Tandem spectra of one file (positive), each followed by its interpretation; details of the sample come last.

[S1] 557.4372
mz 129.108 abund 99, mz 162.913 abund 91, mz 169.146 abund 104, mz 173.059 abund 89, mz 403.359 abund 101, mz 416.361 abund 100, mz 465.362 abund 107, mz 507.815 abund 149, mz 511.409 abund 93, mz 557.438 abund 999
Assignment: Ion formula probably C30H62NaO7+. This ion alone may not settle the call. Eluted at 10.2 min.

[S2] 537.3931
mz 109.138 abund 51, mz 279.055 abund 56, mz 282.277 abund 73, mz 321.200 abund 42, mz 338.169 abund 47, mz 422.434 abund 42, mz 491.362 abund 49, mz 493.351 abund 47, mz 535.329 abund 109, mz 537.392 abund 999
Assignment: Ion formula probably C35H53O4+. A better scan would help confirm this. Eluted at 9.4 min.

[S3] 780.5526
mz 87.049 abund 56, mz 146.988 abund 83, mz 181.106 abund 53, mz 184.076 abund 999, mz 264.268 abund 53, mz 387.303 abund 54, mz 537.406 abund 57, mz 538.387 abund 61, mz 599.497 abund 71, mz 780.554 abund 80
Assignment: Probably PC 36:5, C44H78NO8P, as [M+H]+. Eluted at 9.7 min.
Peak assignments: 184.076 C12H10NO+; 264.268 C18H34N+; 537.406 C32H58O4P+; 538.387 C27H57NO7P+; 780.554 precursor

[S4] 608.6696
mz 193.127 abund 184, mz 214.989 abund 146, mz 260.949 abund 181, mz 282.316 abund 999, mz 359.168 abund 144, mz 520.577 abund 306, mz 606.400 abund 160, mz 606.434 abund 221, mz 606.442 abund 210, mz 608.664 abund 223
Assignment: Ion formula probably C41H86NO+. Some main peaks are unassigned, so the spectrum may be mixed. Eluted at 11.1 min.

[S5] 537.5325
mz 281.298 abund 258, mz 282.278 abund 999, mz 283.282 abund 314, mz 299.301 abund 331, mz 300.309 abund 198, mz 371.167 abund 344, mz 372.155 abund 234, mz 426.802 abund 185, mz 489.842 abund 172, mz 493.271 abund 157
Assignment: Ion formula probably C34H69N2O2+. A better scan would help confirm this. Some main peaks are unassigned, so the spectrum may be mixed. Eluted at 11.0 min.

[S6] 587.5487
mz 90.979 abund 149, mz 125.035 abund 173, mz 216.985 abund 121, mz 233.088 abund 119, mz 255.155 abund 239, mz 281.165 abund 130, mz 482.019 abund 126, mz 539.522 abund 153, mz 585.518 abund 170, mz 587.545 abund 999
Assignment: Ion formula probably C36H72N2NaO2+. This ion alone may not settle the call. Some main peaks are unassigned, so the spectrum may be mixed. Eluted at 11.2 min.

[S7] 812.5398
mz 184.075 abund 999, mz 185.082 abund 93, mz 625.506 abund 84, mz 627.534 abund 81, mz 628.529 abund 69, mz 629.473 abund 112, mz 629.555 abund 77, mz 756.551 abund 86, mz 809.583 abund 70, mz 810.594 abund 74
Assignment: Ion formula probably C44H79NO10P+. Eluted at 9.2 min.
Peak assignments: 184.075 C12H10NO+; 627.534 C41H71O4+; 628.529 C40H70NO4+; 756.551 C42H79NO8P+

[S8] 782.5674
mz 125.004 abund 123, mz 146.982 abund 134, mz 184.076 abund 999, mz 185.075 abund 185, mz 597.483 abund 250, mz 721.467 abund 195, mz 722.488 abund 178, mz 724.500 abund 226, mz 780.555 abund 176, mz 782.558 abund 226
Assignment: Ion C44H81NO8P+, likely [M+H]+ of C44H80NO8P; structure open. Likely class: Glycerophospholipids. Eluted at 10.2 min.
Peak assignments: 184.076 C12H10NO+; 597.483 C32H70O7P+; 722.488 C41H71O8P+•; 724.500 C41H73O8P+•

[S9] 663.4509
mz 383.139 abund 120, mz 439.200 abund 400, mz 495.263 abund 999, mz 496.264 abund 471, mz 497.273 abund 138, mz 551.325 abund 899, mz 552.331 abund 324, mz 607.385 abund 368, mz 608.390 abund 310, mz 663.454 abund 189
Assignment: The ion is C42H64O4P+. A better scan would help confirm this. Eluted at 10.5 min.

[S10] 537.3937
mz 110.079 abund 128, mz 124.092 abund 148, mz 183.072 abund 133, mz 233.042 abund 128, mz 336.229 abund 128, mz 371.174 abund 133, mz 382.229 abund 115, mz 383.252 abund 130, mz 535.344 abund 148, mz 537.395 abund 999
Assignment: Ion formula probably C35H53O4+. A better scan would help confirm this. Some main peaks are unassigned, so the spectrum may be mixed. Eluted at 9.1 min.

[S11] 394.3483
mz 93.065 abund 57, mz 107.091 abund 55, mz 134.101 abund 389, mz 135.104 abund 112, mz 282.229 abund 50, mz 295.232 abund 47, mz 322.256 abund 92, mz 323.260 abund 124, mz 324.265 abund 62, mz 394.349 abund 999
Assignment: Ion formula probably C28H44N+. A better scan would help confirm this. Eluted at 10.8 min.

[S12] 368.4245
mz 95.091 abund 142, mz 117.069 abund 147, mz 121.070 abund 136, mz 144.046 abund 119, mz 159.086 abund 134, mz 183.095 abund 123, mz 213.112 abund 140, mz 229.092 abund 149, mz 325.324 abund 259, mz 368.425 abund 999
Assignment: Ion formula probably C25H54N+. Some main peaks are unassigned, so the spectrum may be mixed. Eluted at 10.8 min.

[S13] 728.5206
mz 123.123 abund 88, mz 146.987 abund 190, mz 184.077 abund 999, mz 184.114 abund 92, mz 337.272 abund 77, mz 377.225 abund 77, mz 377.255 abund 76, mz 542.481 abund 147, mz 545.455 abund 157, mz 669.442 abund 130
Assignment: Ion formula probably C40H75NO8P+. Eluted at 9.1 min.

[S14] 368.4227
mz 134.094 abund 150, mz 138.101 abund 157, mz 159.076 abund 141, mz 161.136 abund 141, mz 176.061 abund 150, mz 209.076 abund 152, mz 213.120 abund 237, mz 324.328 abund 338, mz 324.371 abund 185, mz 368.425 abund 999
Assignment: Ion formula probably C25H54N+. A better scan would help confirm this. Some main peaks are unassigned, so the spectrum may be mixed. Eluted at 11.9 min.

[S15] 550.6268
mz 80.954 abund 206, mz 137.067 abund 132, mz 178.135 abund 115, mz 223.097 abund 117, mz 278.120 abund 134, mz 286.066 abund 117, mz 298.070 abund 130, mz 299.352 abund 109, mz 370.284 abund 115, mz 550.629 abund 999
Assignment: Ion formula probably C38H80N+. Some main peaks are unassigned, so the spectrum may be mixed. Eluted at 12.7 min.

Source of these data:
Organism or sample type: Mus musculus
MS platform: maXis
Sample: sex: female; method: extraction ethanol-water (9:1); C18 positive ESI; extract: ethanol-water (9:1); health: healthy; genotype: specific pathogen free
Project: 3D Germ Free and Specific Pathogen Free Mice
Tags: mouse
Repository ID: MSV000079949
